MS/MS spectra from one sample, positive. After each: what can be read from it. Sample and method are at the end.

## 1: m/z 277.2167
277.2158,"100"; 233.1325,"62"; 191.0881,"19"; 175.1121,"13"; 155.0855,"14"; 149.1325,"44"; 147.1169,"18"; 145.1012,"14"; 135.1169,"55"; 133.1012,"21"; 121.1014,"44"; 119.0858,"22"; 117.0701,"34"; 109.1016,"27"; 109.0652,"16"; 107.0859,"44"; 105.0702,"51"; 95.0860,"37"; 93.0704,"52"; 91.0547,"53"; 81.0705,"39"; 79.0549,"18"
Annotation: Low-mass fragments fit 149.1325 C11H17+, 147.1169 C11H15+, 145.1012 C11H13+, 135.1169 C10H15+, 121.1014 C9H13+, 119.0858 C9H11+, 117.0701 C9H9+, 109.1016 C8H13+, 109.0652 C7H9O+, 107.0859 C8H11+, 105.0702 C8H9+, 95.0860 C7H11+, 93.0704 C7H9+, 91.0547 C7H7+, 81.0705 C6H9+, 79.0549 C6H7+. RT = 247 s

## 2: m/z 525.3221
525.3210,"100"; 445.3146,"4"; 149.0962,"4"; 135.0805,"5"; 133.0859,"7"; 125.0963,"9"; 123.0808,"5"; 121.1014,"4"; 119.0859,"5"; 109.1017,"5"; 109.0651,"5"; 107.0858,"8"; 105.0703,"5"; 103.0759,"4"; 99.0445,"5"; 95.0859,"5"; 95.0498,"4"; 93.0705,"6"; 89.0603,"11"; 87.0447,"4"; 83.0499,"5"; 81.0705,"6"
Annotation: Low-mass fragments fit 149.0962 C10H13O+, 135.0805 C9H11O+, 121.1014 C9H13+, 119.0859 C9H11+, 109.1017 C8H13+, 109.0651 C7H9O+, 107.0858 C8H11+, 105.0703 C8H9+, 103.0759 C5H11O2+, 99.0445 C5H7O2+, 95.0859 C7H11+, 95.0498 C6H7O+, 93.0705 C7H9+, 89.0603 C4H9O2+, 87.0447 C4H7O2+, 83.0499 C5H7O+, 81.0705 C6H9+. Tentative formulas, best first: C29H49O6S+ 0.08. RT = 248 s

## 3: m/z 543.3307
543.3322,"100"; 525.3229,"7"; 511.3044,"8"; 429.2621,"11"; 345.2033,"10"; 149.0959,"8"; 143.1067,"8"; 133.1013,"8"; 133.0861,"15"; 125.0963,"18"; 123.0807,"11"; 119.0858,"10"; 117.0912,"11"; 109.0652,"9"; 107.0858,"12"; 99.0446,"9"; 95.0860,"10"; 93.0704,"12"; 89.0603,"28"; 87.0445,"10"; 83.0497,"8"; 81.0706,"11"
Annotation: Tentative composition C30H48NaO7+. This ion alone may not settle the call. RT = 249 s.
Peak assignments: m/z 81.0706 C6H9+ | m/z 83.0497 C5H7O+ | m/z 87.0445 C4H7O2+ | m/z 93.0704 C7H9+ | m/z 95.0860 C7H11+ | m/z 99.0446 C5H7O2+ | m/z 107.0858 C8H11+ | m/z 109.0652 C7H9O+ | m/z 117.0912 C6H13O2+ | m/z 119.0858 C9H11+ | m/z 143.1067 C8H15O2+ | m/z 149.0959 C10H13O+ | m/z 345.2033 C19H30NaO4+ | m/z 429.2621 C24H38NaO5+ | m/z 511.3044 C29H44NaO6+ | m/z 543.3322 C30H48NaO7+ (precursor)

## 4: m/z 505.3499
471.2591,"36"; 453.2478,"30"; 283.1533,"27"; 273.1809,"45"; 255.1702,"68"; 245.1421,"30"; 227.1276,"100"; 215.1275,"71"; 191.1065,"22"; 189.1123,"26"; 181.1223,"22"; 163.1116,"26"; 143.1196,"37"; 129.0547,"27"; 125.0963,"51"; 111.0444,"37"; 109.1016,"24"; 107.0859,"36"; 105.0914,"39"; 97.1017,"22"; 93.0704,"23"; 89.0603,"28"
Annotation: Low-mass fragments fit 129.0547 C6H9O3+, 111.0444 C6H7O2+, 109.1016 C8H13+, 107.0859 C8H11+, 105.0914 C5H13O2+, 97.1017 C7H13+, 93.0704 C7H9+, 89.0603 C4H9O2+. RT = 249 s

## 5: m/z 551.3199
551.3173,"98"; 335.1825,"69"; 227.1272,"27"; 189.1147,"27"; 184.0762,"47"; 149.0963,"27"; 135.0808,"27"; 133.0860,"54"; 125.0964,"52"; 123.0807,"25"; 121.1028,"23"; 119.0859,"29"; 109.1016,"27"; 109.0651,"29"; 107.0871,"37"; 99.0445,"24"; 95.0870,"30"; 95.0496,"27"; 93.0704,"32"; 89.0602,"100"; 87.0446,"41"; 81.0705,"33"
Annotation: Low-mass fragments fit 149.0963 C10H13O+, 135.0808 C9H11O+, 119.0859 C9H11+, 109.1016 C8H13+, 109.0651 C7H9O+, 99.0445 C5H7O2+, 95.0496 C6H7O+, 93.0704 C7H9+, 89.0602 C4H9O2+, 87.0446 C4H7O2+, 81.0705 C6H9+. RT = 250 s

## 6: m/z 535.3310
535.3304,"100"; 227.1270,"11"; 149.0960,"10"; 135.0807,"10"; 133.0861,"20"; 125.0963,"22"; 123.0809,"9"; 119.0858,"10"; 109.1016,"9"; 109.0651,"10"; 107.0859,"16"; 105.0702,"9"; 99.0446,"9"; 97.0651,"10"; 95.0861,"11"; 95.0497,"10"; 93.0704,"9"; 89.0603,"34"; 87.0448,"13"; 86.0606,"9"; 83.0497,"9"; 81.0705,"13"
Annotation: Low-mass fragments fit 135.0807 C9H11O+, 119.0858 C9H11+, 109.1016 C8H13+, 109.0651 C7H9O+, 107.0859 C8H11+, 105.0702 C8H9+, 99.0446 C5H7O2+, 97.0651 C6H9O+, 95.0861 C7H11+, 95.0497 C6H7O+, 93.0704 C7H9+, 89.0603 C4H9O2+, 87.0448 C4H7O2+, 86.0606 C4H8NO+, 83.0497 C5H7O+, 81.0705 C6H9+. RT = 250 s

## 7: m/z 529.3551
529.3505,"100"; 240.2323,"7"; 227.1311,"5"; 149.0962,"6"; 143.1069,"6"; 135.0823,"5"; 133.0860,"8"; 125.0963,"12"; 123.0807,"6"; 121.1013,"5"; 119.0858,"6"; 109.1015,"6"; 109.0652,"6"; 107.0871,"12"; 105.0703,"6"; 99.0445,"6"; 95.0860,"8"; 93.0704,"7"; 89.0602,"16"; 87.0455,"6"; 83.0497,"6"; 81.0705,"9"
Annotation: Low-mass fragments fit 149.0962 C10H13O+, 143.1069 C8H15O2+, 121.1013 C9H13+, 119.0858 C9H11+, 109.1015 C8H13+, 109.0652 C7H9O+, 105.0703 C8H9+, 99.0445 C5H7O2+, 95.0860 C7H11+, 93.0704 C7H9+, 89.0602 C4H9O2+, 83.0497 C5H7O+, 81.0705 C6H9+. RT = 253 s

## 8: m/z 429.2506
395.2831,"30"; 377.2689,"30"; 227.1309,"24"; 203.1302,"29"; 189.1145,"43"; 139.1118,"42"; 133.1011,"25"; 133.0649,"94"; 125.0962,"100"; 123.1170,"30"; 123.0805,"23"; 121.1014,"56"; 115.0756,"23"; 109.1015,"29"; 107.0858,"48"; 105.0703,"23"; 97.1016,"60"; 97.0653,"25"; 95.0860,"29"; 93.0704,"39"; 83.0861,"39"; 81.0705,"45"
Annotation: Tentative composition C22H37O8+. This scan alone may not settle the call. RT = 255 s.
Peak assignments: m/z 81.0705 C6H9+ | m/z 83.0861 C6H11+ | m/z 93.0704 C7H9+ | m/z 95.0860 C7H11+ | m/z 97.0653 C6H9O+ | m/z 97.1016 C7H13+ | m/z 105.0703 C8H9+ | m/z 107.0858 C8H11+ | m/z 109.1015 C8H13+ | m/z 115.0756 C6H11O2+ | m/z 121.1014 C9H13+ | m/z 123.1170 C9H15+ | m/z 133.0649 C9H9O+ | m/z 139.1118 C9H15O+

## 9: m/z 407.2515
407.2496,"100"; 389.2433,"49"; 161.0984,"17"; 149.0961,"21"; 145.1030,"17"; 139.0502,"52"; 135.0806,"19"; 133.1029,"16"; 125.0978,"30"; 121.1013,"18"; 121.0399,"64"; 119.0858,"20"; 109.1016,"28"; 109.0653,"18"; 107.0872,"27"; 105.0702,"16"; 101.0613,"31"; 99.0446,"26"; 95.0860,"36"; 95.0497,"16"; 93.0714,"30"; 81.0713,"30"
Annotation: Low-mass fragments fit 139.0502 C6H7N2O2+, 135.0806 C9H11O+, 121.1013 C9H13+, 119.0858 C9H11+, 109.1016 C8H13+, 109.0653 C7H9O+, 105.0702 C8H9+, 99.0446 C5H7O2+, 95.0860 C7H11+, 95.0497 C6H7O+. RT = 257 s

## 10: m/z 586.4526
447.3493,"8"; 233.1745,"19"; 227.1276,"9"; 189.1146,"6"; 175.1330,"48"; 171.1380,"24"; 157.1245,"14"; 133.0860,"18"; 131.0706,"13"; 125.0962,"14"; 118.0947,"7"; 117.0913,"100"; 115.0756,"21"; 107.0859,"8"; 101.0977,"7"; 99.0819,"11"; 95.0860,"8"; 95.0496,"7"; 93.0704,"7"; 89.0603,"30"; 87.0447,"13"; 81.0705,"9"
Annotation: Likely formula C29H60O10 ([M+NH4]+, ion C29H64NO10+). This scan alone may not settle the call. RT = 259 s.
Peak assignments: m/z 81.0705 C6H9+ | m/z 87.0447 C4H7O2+ | m/z 89.0603 C4H9O2+ | m/z 93.0704 C7H9+ | m/z 95.0496 C6H7O+ | m/z 95.0860 C7H11+ | m/z 107.0859 C8H11+ | m/z 115.0756 C6H11O2+ | m/z 117.0913 C6H13O2+ | m/z 131.0706 C6H11O3+ | m/z 171.1380 C10H19O2+ | m/z 175.1330 C9H19O3+ | m/z 227.1276 C12H19O4+ | m/z 233.1745 C12H25O4+

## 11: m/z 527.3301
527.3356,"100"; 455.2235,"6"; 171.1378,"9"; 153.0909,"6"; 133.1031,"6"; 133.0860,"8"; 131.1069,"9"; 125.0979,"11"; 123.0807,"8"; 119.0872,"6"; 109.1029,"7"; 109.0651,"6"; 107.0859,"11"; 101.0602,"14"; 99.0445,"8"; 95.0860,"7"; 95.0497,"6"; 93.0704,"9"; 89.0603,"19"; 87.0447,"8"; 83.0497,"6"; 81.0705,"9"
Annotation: Low-mass fragments fit 131.1069 C7H15O2+, 109.0651 C7H9O+, 107.0859 C8H11+, 101.0602 C5H9O2+, 99.0445 C5H7O2+, 95.0860 C7H11+, 95.0497 C6H7O+, 93.0704 C7H9+, 89.0603 C4H9O2+, 87.0447 C4H7O2+, 83.0497 C5H7O+, 81.0705 C6H9+. RT = 260 s

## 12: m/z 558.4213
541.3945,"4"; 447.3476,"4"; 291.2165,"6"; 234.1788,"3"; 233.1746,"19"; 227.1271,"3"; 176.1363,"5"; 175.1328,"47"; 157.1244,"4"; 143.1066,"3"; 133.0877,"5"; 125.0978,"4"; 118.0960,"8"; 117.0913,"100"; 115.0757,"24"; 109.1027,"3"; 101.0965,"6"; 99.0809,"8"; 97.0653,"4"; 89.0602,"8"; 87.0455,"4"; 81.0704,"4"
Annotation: Tentatively PPG (9), CC(O)COC(C)COC(C)COC(C)COC(C)COC(C)COC(C)COC(C)COC(C)CO (C27H56O10, [M+NH4]+). Class: Organooxygen compounds. RT = 260 s.
Ranked candidates for C27H56O10 [M+NH4]+: PPG (9), CC(O)COC(C)COC(C)COC(C)COC(C)COC(C)COC(C)COC(C)COC(C)CO: 0.65 | none of these: 0.35
Peak assignments: m/z 89.0602 C4H9O2+ | m/z 97.0653 C6H9O+ | m/z 99.0809 C6H11O+ | m/z 101.0965 C6H13O+ | m/z 115.0757 C6H11O2+ | m/z 117.0913 C6H13O2+ | m/z 175.1328 C9H19O3+ | m/z 233.1746 C12H25O4+ | m/z 291.2165 C15H31O5+ | m/z 541.3945 C27H57O10+

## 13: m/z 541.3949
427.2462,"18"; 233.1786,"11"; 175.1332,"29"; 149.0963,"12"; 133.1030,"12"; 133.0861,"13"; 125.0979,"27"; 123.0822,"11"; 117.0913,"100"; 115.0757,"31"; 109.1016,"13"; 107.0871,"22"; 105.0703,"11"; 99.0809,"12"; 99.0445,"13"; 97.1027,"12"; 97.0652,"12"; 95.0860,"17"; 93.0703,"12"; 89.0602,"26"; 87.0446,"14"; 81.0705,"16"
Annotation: [M+H]+ of C27H56O10; a weak lead is PPG (9), CC(O)COC(C)COC(C)COC(C)COC(C)COC(C)COC(C)COC(C)COC(C)CO or something close to it. RT = 261 s.
Ranked candidates for C27H56O10 [M+H]+: PPG (9), CC(O)COC(C)COC(C)COC(C)COC(C)COC(C)COC(C)COC(C)COC(C)CO: 0.32 | none of these: 0.68
Peak assignments: m/z 81.0705 C6H9+ | m/z 87.0446 C4H7O2+ | m/z 89.0602 C4H9O2+ | m/z 93.0703 C7H9+ | m/z 95.0860 C7H11+ | m/z 97.0652 C6H9O+ | m/z 99.0445 C5H7O2+ | m/z 99.0809 C6H11O+ | m/z 105.0703 C8H9+ | m/z 109.1016 C8H13+ | m/z 115.0757 C6H11O2+ | m/z 117.0913 C6H13O2+ | m/z 149.0963 C10H13O+ | m/z 175.1332 C9H19O3+

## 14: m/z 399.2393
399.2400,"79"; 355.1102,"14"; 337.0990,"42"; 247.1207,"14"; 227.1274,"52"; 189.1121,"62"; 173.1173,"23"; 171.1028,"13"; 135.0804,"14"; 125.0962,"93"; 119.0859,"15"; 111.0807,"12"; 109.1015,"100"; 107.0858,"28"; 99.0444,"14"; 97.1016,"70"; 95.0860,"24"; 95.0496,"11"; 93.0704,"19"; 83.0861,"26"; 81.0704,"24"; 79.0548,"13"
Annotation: Likely formula C21H34O7 ([M+H]+, ion C21H35O7+). RT = 261 s.
Peak assignments: m/z 79.0548 C6H7+ | m/z 81.0704 C6H9+ | m/z 83.0861 C6H11+ | m/z 93.0704 C7H9+ | m/z 95.0496 C6H7O+ | m/z 95.0860 C7H11+ | m/z 97.1016 C7H13+ | m/z 99.0444 C5H7O2+ | m/z 107.0858 C8H11+ | m/z 109.1015 C8H13+ | m/z 111.0807 C7H11O+ | m/z 119.0859 C9H11+ | m/z 135.0804 C9H11O+ | m/z 171.1028 C9H15O3+ | m/z 173.1173 C9H17O3+ | m/z 189.1121 C9H17O4+ | m/z 227.1274 C12H19O4+ | m/z 399.2400 C21H35O7+ (precursor)

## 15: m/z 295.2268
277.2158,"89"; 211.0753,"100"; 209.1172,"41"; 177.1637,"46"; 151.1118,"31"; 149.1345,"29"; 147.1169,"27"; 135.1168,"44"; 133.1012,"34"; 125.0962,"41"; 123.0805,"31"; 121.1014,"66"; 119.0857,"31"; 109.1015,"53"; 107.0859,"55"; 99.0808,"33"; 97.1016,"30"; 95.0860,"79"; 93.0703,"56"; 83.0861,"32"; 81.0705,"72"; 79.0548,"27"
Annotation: Likely formula C18H30O3 ([M+H]+, ion C18H31O3+). RT = 261 s.
Peak assignments: m/z 79.0548 C6H7+ | m/z 81.0705 C6H9+ | m/z 83.0861 C6H11+ | m/z 93.0703 C7H9+ | m/z 95.0860 C7H11+ | m/z 97.1016 C7H13+ | m/z 99.0808 C6H11O+ | m/z 107.0859 C8H11+ | m/z 109.1015 C8H13+ | m/z 119.0857 C9H11+ | m/z 121.1014 C9H13+ | m/z 135.1168 C10H15+ | m/z 147.1169 C11H15+ | m/z 151.1118 C10H15O+ | m/z 177.1637 C13H21+ | m/z 209.1172 C12H17O3+ | m/z 277.2158 C18H29O2+

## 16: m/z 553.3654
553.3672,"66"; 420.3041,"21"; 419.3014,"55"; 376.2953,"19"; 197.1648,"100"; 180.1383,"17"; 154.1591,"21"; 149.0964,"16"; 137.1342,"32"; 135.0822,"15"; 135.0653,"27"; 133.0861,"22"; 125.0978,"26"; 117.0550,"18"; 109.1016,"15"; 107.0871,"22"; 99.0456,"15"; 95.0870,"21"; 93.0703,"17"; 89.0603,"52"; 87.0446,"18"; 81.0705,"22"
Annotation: Low-mass fragments fit 154.1591 C10H20N+, 149.0964 C10H13O+, 117.0550 C5H9O3+, 109.1016 C8H13+, 93.0703 C7H9+, 89.0603 C4H9O2+, 87.0446 C4H7O2+, 81.0705 C6H9+. RT = 263 s

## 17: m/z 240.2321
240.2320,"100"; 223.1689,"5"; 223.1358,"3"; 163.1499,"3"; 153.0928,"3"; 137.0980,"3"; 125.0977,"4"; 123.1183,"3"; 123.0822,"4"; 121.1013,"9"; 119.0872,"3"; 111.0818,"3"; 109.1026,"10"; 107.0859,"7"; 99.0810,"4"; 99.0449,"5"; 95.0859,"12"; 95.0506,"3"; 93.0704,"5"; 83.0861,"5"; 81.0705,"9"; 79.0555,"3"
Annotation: The ion is C15H30NO+. This scan alone may not settle the call. RT = 264 s

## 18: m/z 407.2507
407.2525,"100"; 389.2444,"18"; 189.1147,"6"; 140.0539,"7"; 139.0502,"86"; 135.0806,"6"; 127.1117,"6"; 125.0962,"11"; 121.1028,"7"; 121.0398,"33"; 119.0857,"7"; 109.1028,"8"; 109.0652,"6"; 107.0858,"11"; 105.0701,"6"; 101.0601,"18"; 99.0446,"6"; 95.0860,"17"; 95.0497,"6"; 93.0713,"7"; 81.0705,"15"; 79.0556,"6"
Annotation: Low-mass fragments fit 139.0502 C6H7N2O2+, 135.0806 C9H11O+, 119.0857 C9H11+, 109.0652 C7H9O+, 107.0858 C8H11+, 105.0701 C8H9+, 101.0601 C5H9O2+, 99.0446 C5H7O2+, 95.0860 C7H11+, 95.0497 C6H7O+, 81.0705 C6H9+. RT = 264 s

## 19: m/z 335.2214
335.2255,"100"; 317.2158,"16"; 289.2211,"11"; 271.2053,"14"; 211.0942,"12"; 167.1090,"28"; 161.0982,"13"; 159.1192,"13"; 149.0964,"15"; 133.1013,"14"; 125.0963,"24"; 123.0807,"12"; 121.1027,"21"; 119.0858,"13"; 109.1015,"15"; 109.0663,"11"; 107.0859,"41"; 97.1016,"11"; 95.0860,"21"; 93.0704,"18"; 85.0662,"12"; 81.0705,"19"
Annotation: Precursor loses CH2O2 + H2O to 271.2053. Low-mass fragments fit 149.0964 C10H13O+, 119.0858 C9H11+, 109.1015 C8H13+, 107.0859 C8H11+, 97.1016 C7H13+, 95.0860 C7H11+, 93.0704 C7H9+, 81.0705 C6H9+. RT = 265 s

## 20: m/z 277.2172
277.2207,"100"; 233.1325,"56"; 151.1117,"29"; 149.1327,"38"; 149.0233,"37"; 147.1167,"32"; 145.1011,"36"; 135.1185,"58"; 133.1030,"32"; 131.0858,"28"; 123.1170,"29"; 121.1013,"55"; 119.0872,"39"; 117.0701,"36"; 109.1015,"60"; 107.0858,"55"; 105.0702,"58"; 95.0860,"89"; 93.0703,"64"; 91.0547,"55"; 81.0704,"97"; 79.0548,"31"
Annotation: Tentative formulas, best first: C18H29O2+ 0.61. If C18H29O2+: main product ions: 151.1117 C10H15O+, 149.1327 C11H17+, 147.1167 C11H15+, 145.1011 C11H13+, 131.0858 C10H11+, 123.1170 C9H15+, 121.1013 C9H13+, 117.0701 C9H9+, 109.1015 C8H13+, 107.0858 C8H11+, 105.0702 C8H9+, 95.0860 C7H11+, 93.0703 C7H9+, 91.0547 C7H7+, 81.0704 C6H9+, 79.0548 C6H7+. RT = 266 s

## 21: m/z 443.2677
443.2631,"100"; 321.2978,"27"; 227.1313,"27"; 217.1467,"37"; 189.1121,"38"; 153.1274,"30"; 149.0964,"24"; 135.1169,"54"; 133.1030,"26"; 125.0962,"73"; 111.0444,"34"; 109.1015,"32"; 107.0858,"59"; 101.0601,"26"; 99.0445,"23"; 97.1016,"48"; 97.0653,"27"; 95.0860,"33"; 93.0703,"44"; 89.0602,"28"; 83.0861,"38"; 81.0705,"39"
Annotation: Low-mass fragments fit 149.0964 C10H13O+, 135.1169 C10H15+, 111.0444 C6H7O2+, 109.1015 C8H13+, 107.0858 C8H11+, 101.0601 C5H9O2+, 99.0445 C5H7O2+, 97.1016 C7H13+, 97.0653 C6H9O+, 95.0860 C7H11+, 93.0703 C7H9+, 89.0602 C4H9O2+, 83.0861 C6H11+, 81.0705 C6H9+. RT = 268 s

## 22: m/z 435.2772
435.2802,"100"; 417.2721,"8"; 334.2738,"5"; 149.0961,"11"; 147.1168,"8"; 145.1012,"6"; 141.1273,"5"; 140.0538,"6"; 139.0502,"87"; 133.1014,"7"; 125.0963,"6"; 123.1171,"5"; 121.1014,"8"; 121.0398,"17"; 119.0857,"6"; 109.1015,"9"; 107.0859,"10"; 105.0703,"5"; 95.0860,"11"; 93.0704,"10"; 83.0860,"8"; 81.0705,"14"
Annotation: Low-mass fragments fit 147.1168 C11H15+, 145.1012 C11H13+, 139.0502 C6H7N2O2+, 123.1171 C9H15+, 121.1014 C9H13+, 119.0857 C9H11+, 109.1015 C8H13+, 107.0859 C8H11+, 105.0703 C8H9+, 95.0860 C7H11+, 93.0704 C7H9+, 83.0860 C6H11+, 81.0705 C6H9+. RT = 274 s

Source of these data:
Species: Homo sapiens
Instrument: Q Exactive
Preparation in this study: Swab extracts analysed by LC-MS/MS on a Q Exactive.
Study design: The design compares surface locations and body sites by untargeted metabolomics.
Material: skin swab
Area: right
Study: MS Human habitat Group 3
MassIVE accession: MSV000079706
